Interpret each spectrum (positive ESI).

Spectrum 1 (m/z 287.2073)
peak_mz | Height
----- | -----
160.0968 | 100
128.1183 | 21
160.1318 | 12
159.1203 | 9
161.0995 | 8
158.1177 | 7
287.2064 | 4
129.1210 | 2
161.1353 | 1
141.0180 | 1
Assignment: Tentative formulas, best first: C13H27N4O3+, score 0.52. Top candidate: [M+H]+ of C13H26N4O3. Under C13H27N4O3+: main product ions: 160.1318 C8H18NO2+, 160.0968 C7H14NO3+, 158.1177 C8H16NO2+, 128.1183 C6H14N3+. Observed at 0.4 min.

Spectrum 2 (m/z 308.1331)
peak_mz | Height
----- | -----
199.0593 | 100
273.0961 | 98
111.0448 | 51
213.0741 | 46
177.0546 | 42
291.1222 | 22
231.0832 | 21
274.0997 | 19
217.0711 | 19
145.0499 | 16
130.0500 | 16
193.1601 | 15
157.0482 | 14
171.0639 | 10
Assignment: Neutral losses: H2O + NH3 to 273.0961, C3H9NO2 to 217.0711. Observed at 0.5 min.

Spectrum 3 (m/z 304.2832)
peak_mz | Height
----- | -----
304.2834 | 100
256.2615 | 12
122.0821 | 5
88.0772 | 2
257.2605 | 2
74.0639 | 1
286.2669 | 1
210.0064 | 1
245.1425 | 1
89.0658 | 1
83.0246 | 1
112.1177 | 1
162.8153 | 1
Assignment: Tentatively N,N-bis(2-hydroxyethyl)tridecan-1-amine oxide, CCCCCCCCCCCCC[N+]([O-])(CCO)CCO or a related isomer (C17H37NO3, [M+H]+). Likely class: Organonitrogen compounds. This scan alone may not settle the call. (p = 0.50). Observed at 4.0 min.
Fragment ions: m/z 304.2834 precursor; m/z 256.2615 C16H34NO+; m/z 122.0821 C4H12NO3+; m/z 88.0772 C4H10NO+
Candidates for C17H37NO3 [M+H]+, with the chance of each: N,N-bis(2-hydroxyethyl)tridecan-1-amine oxide, CCCCCCCCCCCCC[N+]([O-])(CCO)CCO (0.50); not listed (0.50)

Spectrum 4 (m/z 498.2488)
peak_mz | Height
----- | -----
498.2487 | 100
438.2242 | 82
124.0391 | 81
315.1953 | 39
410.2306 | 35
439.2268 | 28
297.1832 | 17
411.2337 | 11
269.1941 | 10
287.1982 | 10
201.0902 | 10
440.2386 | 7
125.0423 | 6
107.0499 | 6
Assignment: C28H36NO7+; most likely C28H35NO7 as [M+H]+. No structure assigned. Likely class: Prenol lipids. (p = 0.72). Observed at 4.7 min.
Fragment ions: m/z 498.2487 precursor; m/z 440.2386 C26H34NO5+; m/z 438.2242 C26H32NO5+; m/z 410.2306 C25H32NO4+; m/z 315.1953 C20H27O3+; m/z 297.1832 C20H25O2+; m/z 287.1982 C19H27O2+; m/z 201.0902 C13H13O2+; m/z 124.0391 C6H6NO2+; m/z 107.0499 C7H7O+

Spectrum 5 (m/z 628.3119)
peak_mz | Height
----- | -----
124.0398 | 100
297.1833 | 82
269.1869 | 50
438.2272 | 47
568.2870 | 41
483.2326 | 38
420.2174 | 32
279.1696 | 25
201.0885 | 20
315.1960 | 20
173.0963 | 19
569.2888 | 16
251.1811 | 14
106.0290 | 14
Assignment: Composition C34H46NO10+; not identified further. Likely class: Prenol lipids. This scan alone may not settle the call. (p = 0.97). Observed at 4.8 min.
Fragment ions: m/z 568.2870 C32H42NO8+; m/z 483.2326 C28H35O7+; m/z 438.2272 C26H32NO5+; m/z 315.1960 C20H27O3+; m/z 297.1833 C20H25O2+; m/z 269.1869 C19H25O+; m/z 251.1811 C19H23+; m/z 201.0885 C13H13O2+; m/z 173.0963 C12H13O+

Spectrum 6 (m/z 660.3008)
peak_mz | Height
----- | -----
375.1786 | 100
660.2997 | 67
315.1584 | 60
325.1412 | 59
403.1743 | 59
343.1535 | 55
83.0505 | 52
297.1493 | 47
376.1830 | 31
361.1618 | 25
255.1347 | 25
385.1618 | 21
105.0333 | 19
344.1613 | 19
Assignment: Tentative formulas, best first: C34H46NO12+, score 0.22. Observed at 5.0 min.

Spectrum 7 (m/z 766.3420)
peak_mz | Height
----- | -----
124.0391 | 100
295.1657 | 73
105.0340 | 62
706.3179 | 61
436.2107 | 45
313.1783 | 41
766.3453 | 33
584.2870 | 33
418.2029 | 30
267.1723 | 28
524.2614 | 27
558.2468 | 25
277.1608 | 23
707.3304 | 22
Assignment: Neutral losses: C2H4O2 to 706.3179. Observed at 5.5 min.

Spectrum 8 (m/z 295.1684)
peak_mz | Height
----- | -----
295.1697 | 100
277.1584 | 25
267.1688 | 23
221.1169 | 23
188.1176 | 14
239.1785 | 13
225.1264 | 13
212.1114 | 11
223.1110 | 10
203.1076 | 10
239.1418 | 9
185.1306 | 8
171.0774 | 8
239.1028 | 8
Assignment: Tentative composition C20H23O2+. (p = 0.81). Observed at 5.6 min.
Fragment ions: m/z 295.1697 precursor; m/z 277.1584 C20H21O+; m/z 239.1785 C18H23+; m/z 239.1418 C17H19O+; m/z 225.1264 C16H17O+; m/z 223.1110 C16H15O+; m/z 203.1076 C13H15O2+; m/z 185.1306 C14H17+

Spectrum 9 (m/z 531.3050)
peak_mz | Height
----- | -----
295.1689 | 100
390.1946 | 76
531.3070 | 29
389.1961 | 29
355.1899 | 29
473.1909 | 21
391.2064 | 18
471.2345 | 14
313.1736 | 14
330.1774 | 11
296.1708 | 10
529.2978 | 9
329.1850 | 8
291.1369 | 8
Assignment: Tentative composition C29H43N2O7+. This ion alone may not settle the call. (p = 0.52). Observed at 5.7 min.
Fragment ions: m/z 531.3070 precursor; m/z 471.2345 C27H35O7+; m/z 391.2064 C22H31O6+; m/z 390.1946 C21H28NO6+; m/z 389.1961 C22H29O6+; m/z 355.1899 C22H27O4+; m/z 329.1850 C19H25N2O3+; m/z 313.1736 C15H25N2O5+; m/z 295.1689 C20H23O2+; m/z 291.1369 C20H19O2+

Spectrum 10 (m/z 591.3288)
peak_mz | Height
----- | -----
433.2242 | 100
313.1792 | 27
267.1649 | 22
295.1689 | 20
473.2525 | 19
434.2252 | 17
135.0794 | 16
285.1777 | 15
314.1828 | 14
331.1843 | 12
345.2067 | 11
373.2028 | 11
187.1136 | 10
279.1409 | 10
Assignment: Tentative composition C31H47N2O9+. This ion alone may not settle the call. (p = 0.75). Observed at 5.9 min.
Fragment ions: m/z 433.2242 C24H33O7+; m/z 373.2028 C22H29O5+; m/z 345.2067 C21H29O4+; m/z 331.1843 C15H27N2O6+; m/z 313.1792 C20H25O3+; m/z 295.1689 C20H23O2+; m/z 285.1777 C14H25N2O4+; m/z 279.1409 C12H23O7+; m/z 187.1136 C13H15O+; m/z 135.0794 C9H11O+

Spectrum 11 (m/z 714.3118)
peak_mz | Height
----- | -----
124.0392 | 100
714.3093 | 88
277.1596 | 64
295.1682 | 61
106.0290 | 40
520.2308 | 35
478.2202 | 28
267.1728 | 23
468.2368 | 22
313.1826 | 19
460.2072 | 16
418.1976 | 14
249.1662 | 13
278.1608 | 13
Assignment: Tentative formulas, best first: C37H48NO13+, score 0.14. Observed at 6.2 min.

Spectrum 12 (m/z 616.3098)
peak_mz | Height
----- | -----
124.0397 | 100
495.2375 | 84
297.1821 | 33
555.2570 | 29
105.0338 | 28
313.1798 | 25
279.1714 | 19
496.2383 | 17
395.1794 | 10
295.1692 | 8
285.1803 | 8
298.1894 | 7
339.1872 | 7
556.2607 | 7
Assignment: Composition C33H46NO10+; not identified further. This scan alone may not settle the call. (p = 0.96). Observed at 6.2 min.
Fragment ions: m/z 555.2570 C31H39O9+; m/z 495.2375 C29H35O7+; m/z 313.1798 C20H25O3+; m/z 297.1821 C20H25O2+; m/z 295.1692 C20H23O2+; m/z 279.1714 C20H23O+; m/z 105.0338 C7H5O+

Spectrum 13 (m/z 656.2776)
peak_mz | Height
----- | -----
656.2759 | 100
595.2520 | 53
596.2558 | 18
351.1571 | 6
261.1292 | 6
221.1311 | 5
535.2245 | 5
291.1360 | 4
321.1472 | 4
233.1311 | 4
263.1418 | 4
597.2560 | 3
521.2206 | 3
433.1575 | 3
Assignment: Tentative composition C33H44NaO12+. What was isolated is the M+1 isotope of that ion. (p = 0.56). Observed at 6.4 min.

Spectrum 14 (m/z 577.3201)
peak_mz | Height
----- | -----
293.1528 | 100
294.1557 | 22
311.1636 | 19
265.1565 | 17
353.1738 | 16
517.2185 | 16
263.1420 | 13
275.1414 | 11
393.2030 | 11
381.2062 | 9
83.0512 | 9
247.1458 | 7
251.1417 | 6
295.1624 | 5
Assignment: Tentative composition C31H46NO9+. What was isolated is the M+1 isotope of that ion. (p = 0.57). Observed at 6.4 min.

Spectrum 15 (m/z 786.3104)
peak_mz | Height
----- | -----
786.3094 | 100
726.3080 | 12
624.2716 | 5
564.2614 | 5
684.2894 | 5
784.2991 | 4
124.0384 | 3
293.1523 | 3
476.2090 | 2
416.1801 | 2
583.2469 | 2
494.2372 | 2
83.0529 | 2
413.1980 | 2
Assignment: Tentative composition C41H49NNaO13+. This ion alone may not settle the call. (p = 0.66). Observed at 6.6 min.

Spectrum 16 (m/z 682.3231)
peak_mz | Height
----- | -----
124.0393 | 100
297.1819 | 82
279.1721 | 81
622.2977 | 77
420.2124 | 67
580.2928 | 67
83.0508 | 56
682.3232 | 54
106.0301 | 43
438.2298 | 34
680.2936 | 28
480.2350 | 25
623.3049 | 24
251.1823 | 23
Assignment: Tentative formulas, best first: C37H48NO11+, score 0.23. Neutral losses: C2H4O2 to 622.2977. Small ions: 83.0508 C5H7O+. Observed at 6.9 min.

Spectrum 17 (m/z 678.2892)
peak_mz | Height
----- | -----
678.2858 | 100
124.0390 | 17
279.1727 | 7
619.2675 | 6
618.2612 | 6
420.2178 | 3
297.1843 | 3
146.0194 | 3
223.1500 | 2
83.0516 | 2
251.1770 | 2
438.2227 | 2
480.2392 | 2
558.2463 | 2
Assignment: C35H45NNaO11+; most likely C35H45NO11 as [M+Na]+. No structure assigned. This ion alone may not settle the call. (p = 0.79). Observed at 6.9 min.
Fragment ions: m/z 678.2858 precursor; m/z 618.2612 C33H41NNaO9+; m/z 223.1500 C17H19+; m/z 146.0194 C6H5NNaO2+; m/z 124.0390 C6H6NO2+

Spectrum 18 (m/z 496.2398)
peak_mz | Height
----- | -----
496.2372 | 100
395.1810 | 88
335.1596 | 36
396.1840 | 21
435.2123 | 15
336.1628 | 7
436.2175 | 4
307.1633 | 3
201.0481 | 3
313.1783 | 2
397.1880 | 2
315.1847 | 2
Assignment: Tentative formulas, best first: C21H38NO12+, score 0.25. Observed at 7.1 min.

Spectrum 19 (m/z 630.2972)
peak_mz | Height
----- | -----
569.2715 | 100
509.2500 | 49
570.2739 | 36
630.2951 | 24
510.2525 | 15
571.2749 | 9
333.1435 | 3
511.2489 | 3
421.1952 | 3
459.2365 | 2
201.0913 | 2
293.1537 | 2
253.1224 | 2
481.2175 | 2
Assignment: C32H46NaO11+; most likely C32H46O11 as [M+Na]+. No structure assigned. What was isolated is the M+1 isotope of that ion. (p = 0.76). Observed at 7.1 min.

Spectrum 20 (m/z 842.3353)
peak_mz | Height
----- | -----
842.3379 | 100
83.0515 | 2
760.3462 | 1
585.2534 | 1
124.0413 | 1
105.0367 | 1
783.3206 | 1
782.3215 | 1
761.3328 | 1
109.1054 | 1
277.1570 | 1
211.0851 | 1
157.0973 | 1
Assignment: Tentative composition C44H53NNaO14+. This ion alone may not settle the call. Observed at 7.2 min.

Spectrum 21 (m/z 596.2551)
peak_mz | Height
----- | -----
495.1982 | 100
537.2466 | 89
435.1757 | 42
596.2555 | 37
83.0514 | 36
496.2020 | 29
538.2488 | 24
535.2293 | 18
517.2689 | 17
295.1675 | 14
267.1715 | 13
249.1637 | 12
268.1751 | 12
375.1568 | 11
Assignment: Tentative formulas, best first: C25H42NO15+, score 0.28. Observed at 7.4 min.

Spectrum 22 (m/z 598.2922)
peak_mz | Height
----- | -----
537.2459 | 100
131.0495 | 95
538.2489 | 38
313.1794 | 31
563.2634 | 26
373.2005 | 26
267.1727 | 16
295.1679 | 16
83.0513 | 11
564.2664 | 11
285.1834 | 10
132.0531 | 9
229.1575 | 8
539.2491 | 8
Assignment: Tentative formulas, best first: C40H40NO4+, score 0.11. Observed at 7.4 min.

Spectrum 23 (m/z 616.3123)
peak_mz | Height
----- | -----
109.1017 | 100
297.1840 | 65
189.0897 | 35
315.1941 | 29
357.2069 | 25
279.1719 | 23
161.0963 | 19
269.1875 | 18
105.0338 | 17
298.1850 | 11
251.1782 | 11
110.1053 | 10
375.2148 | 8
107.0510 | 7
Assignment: C33H46NO10+; most likely C33H42O10 as [M+NH4]+. No structure assigned. (p = 0.88). Observed at 7.5 min.
Fragment ions: m/z 375.2148 C22H31O5+; m/z 315.1941 C20H27O3+; m/z 297.1840 C20H25O2+; m/z 279.1719 C20H23O+; m/z 269.1875 C19H25O+; m/z 251.1782 C19H23+; m/z 189.0897 C12H13O2+; m/z 161.0963 C11H13O+; m/z 109.1017 C8H13+; m/z 105.0338 C7H5O+

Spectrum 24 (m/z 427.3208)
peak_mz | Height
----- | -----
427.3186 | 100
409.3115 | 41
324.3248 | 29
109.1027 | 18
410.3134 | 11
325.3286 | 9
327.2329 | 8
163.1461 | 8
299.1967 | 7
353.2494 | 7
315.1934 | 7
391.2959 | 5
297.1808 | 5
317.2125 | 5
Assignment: Tentative composition C28H43O3+. (p = 0.81). Observed at 7.9 min.
Fragment ions: m/z 427.3186 precursor; m/z 409.3115 C28H41O2+; m/z 391.2959 C28H39O+; m/z 353.2494 C24H33O2+; m/z 327.2329 C22H31O2+; m/z 317.2125 C20H29O3+; m/z 315.1934 C20H27O3+; m/z 299.1967 C20H27O2+; m/z 297.1808 C20H25O2+; m/z 163.1461 C12H19+; m/z 109.1027 C8H13+

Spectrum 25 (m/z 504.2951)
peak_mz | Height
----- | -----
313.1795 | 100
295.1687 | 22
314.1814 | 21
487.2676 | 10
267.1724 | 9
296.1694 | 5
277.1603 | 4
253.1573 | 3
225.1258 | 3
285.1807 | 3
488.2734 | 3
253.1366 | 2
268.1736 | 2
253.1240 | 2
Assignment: Tentative formulas, best first: C23H42N3O9+, score 0.11. Neutral losses: NH3 to 487.2676. Observed at 8.0 min.

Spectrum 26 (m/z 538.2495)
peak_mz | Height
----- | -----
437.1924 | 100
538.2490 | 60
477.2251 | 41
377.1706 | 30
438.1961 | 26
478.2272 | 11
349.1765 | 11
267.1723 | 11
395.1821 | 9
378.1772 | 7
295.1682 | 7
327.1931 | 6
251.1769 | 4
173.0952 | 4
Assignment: Tentative formulas, best first: C23H40NO13+, score 0.33. Observed at 8.4 min.

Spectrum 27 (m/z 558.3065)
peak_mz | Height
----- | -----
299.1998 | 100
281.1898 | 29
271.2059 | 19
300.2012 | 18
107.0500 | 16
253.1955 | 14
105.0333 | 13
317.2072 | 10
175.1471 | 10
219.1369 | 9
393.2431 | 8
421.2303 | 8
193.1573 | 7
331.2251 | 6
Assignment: C31H44NO8+; most likely C31H40O8 as [M+NH4]+. No structure assigned. (p = 0.90). Observed at 8.7 min.
Fragment ions: m/z 331.2251 C21H31O3+; m/z 317.2072 C20H29O3+; m/z 299.1998 C20H27O2+; m/z 281.1898 C20H25O+; m/z 271.2059 C19H27O+; m/z 253.1955 C19H25+; m/z 219.1369 C14H19O2+; m/z 193.1573 C13H21O+; m/z 175.1471 C13H19+; m/z 107.0500 C7H7O+; m/z 105.0333 C7H5O+

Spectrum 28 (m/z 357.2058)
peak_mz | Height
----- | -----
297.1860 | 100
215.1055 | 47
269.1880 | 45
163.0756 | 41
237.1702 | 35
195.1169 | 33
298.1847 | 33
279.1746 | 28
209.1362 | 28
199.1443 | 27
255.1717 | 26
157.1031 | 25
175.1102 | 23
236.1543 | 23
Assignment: Tentative composition C22H29O4+. (p = 0.88). Observed at 8.9 min.
Fragment ions: m/z 297.1860 C20H25O2+; m/z 279.1746 C20H23O+; m/z 269.1880 C19H25O+; m/z 255.1717 C18H23O+; m/z 215.1055 C14H15O2+; m/z 195.1169 C15H15+; m/z 175.1102 C12H15O+; m/z 163.0756 C10H11O2+
Candidates for C22H32O6 [M+H-2H2O]+, with the chance of each: CC(=O)OCC(=CC(=O)O)CCC1C(C=O)=CC(O)C2C(C)(C)CCCC12C (0.21); not listed (0.79)

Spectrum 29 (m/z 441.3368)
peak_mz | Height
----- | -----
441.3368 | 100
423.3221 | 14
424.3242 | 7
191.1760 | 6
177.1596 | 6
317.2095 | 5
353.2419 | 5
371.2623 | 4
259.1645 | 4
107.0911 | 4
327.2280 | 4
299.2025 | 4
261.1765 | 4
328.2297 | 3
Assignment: Tentative composition C29H45O3+. Observed at 8.9 min.

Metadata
Mass spectrometer: Maxis II q-TOF
Preparation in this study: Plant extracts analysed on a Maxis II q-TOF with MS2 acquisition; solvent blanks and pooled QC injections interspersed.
Sample metadata: run type: pooled QC
Title: Various plant parts
